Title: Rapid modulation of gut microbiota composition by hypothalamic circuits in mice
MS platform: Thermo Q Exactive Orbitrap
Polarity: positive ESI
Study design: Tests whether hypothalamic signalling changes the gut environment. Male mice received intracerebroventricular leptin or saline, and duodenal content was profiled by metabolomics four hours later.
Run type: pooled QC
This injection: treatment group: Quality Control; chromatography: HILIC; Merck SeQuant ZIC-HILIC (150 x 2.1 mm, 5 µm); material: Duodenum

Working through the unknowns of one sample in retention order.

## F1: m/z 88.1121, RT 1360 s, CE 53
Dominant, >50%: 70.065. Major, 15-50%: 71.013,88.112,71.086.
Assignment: The ion is C5H14N+. The spectrum may be mixed.

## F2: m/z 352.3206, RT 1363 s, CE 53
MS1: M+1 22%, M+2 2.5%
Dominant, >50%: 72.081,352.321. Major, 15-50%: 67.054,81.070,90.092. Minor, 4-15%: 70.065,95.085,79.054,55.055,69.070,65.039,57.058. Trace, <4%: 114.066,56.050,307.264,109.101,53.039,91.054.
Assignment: Tentatively 2-(dimethylamino)ethyl (9Z,12Z)-octadeca-9,12-dienoate, CCCCCC=CCC=CCCCCCCCC(=O)OCCN(C)C or a related isomer (C22H41NO2, [M+H]+). (p = 0.56).
Possible structures for C22H41NO2 [M+H]+ (probability): 2-(dimethylamino)ethyl (9Z,12Z)-octadeca-9,12-dienoate, CCCCCC=CCC=CCCCCCCCC(=O)OCCN(C)C, p=56%; N-(1-hydroxybutan-2-yl)octadeca-9,12-dienamide, CCCCCC=CCC=CCCCCCCCC(=O)NC(CC)CO, p=5%; other, p=39%
Annotated peaks: 55.055: C4H7+; 65.039: C5H5+; 67.054: C5H7+; 69.070: C5H9+; 70.065: C4H8N+; 72.081: C4H10N+; 79.054: C6H7+; 81.070: C6H9+; 90.092: C4H12NO+; 95.085: C7H11+; 352.321: C22H42NO2+ (precursor)

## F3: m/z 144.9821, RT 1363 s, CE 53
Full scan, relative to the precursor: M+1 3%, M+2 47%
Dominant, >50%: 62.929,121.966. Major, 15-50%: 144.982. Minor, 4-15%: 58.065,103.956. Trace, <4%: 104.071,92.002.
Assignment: Reads as inorganic or metal-containing ion. (p = 0.80)

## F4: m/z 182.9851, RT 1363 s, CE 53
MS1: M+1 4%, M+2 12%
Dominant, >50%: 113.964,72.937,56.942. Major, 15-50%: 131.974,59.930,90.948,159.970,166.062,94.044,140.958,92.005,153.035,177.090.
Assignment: Reads as inorganic or metal-containing ion. (p = 0.80)

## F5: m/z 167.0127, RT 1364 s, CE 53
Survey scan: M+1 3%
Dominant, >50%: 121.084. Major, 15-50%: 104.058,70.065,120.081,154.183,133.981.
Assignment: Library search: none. No confident formula.

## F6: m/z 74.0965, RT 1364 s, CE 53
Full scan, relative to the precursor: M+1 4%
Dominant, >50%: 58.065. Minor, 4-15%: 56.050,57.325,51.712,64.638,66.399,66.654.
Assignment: Likely formula C4H11N ([M+H]+, ion C4H12N+). A better scan would help confirm this. (p = 0.79).
Possible structures (probability): N-methylpropylamine, CCCNC as [M+H]+, p=12%; Diethylamine, CCNCC as [M+H]+, p=6%; N-Butylamine, CCCCN as [M+H]+, p=6%; Tetramethylammonium, C[N+](C)(C)C as [M]+, p=4%; other, p=72%
Annotated peaks: 58.065: C3H8N+ (CH4 lost)

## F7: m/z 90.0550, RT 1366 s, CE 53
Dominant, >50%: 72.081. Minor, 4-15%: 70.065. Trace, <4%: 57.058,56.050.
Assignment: The ion is C3H8NO2+. Much of the strong signal is not assigned to this ion. The spectrum may be mixed.

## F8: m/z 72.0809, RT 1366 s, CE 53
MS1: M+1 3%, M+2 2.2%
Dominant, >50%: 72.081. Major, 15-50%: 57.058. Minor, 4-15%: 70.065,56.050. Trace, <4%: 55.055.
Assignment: The ion is C4H10N+. (p = 1.00).
Annotated peaks: 55.055: C4H7+ (NH3 lost); 56.050: C3H6N+ (CH4 lost); 72.081: C4H10N+ (precursor)

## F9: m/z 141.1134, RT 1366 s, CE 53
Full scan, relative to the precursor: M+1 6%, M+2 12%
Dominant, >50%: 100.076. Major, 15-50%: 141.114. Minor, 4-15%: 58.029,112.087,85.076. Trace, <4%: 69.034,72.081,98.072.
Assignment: The ion is C6H13N4+.

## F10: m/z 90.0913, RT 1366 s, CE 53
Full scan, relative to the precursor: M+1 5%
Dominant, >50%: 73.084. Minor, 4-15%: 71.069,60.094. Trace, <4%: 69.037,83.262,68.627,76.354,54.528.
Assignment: Tentative composition C4H12NO+. Much of the strong signal is not assigned to this ion.

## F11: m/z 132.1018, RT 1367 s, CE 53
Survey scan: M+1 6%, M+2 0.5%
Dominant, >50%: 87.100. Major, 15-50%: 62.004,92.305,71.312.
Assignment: The ion is C6H14NO2+. A better scan would help confirm this. Much of the strong signal is not assigned to this ion.

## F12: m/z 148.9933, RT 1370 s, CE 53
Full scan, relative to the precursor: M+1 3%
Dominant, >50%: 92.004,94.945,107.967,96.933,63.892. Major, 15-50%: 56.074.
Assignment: Reads as inorganic or metal-containing ion. (p = 0.65)

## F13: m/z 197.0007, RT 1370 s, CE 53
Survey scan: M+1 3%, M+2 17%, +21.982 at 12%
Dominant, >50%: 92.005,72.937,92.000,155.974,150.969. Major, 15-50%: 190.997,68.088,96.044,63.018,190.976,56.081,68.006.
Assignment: Reads as inorganic or metal-containing ion. A better scan would help confirm this. (p = 0.78)

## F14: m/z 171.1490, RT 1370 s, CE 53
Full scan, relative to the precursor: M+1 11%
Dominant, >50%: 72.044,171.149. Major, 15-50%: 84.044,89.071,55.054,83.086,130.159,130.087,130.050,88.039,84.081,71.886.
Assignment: Tentatively 3-Cyclohexyl-1,1-dimethylurea, CN(C)C(=O)NC1CCCCC1 (C9H18N2O, [M+H]+). (p = 0.61).
Possible structures for C9H18N2O [M+H]+ (probability): 3-Cyclohexyl-1,1-dimethylurea, CN(C)C(=O)NC1CCCCC1, p=61%; N,N,4,4,6-pentamethyl-5,6-dihydro-1,3-oxazin-2-amine, CC1CC(C)(C)N=C(N(C)C)O1, p=10%; other, p=29%
Annotated peaks: 55.054: C4H7+; 72.044: C3H6NO+ (C6H13N lost); 83.086: C6H11+ (C3H8N2O lost); 84.044: C4H6NO+ (C5H13N lost); 84.081: C5H10N+ (C4H9NO lost); 89.071: C3H9N2O+ (C6H10 lost); 171.149: C9H19N2O+ (precursor)

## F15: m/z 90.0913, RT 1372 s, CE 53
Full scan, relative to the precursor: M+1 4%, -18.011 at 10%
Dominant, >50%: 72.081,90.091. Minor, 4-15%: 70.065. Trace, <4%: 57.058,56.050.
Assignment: [M+H]+ of C4H11NO, probably Dimethylethanolamine, CN(C)CCO. Likely class: Organonitrogen compounds. (p = 0.77).
Possible structures for C4H11NO [M+H]+ (probability): Dimethylethanolamine, CN(C)CCO, p=77%; other, p=23%
Annotated peaks: 72.081: C4H10N+ (H2O lost); 90.091: C4H12NO+ (precursor)
